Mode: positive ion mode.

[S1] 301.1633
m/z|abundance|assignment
112.990|0.04|
113.059|1.00|C6H9O2+ loss of C9H16O4
114.064|0.10|
117.023|0.04|
123.112|0.12|
247.096|0.09|
274.123|0.08|
276.262|0.10|
ID: Ion formula probably C15H25O6+. This ion alone may not settle the call. tR 297 s.

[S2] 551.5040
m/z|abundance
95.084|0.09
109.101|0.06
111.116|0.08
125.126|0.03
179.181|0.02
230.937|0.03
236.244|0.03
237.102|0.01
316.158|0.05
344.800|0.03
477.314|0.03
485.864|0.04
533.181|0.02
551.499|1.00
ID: Fragments with one fitting formula: 111.116 C8H15+. Tentative formulas, best first: C35H67O4+, score 0.10. tR 485 s.

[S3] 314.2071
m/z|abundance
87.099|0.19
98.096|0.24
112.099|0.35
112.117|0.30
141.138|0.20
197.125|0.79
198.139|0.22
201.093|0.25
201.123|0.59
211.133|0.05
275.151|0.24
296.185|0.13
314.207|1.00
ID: Fragments with one fitting formula: 141.138 C8H17N2+, 98.096 C6H12N+. tR 152 s.

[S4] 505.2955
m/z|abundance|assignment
124.074|0.08|
133.030|0.12|
181.095|0.09|C9H13N2O2+
183.118|0.08|C14H15+
195.077|0.09|C9H11N2O3+
229.155|1.00|
230.157|0.23|
235.123|0.10|C16H15N2+
235.144|0.09|C13H19N2O2+
249.050|0.13|C11H9N2O5+
249.154|0.11|C9H21N4O4+
277.153|0.10|C15H21N2O3+
340.162|0.08|
453.323|0.08|
ID: [M+H]+ of C26H40N4O6; a weak lead is CCC(C)C(NC(=O)C1CCCN1C(=O)C(NC(=O)C(N)Cc1ccc(O)cc1)C(C)CC)C(=O)O or something close to it. A better scan would help confirm this. tR 181 s.
Chance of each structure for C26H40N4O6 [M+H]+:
- CCC(C)C(NC(=O)C1CCCN1C(=O)C(NC(=O)C(N)Cc1ccc(O)cc1)C(C)CC)C(=O)O: 0.27
- not listed: 0.73

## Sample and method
Source: Staphylococcus aureus
Acquired on: maXis
Material: bacterial isolate extract
Clinical group: atopic dermatitis
Extract: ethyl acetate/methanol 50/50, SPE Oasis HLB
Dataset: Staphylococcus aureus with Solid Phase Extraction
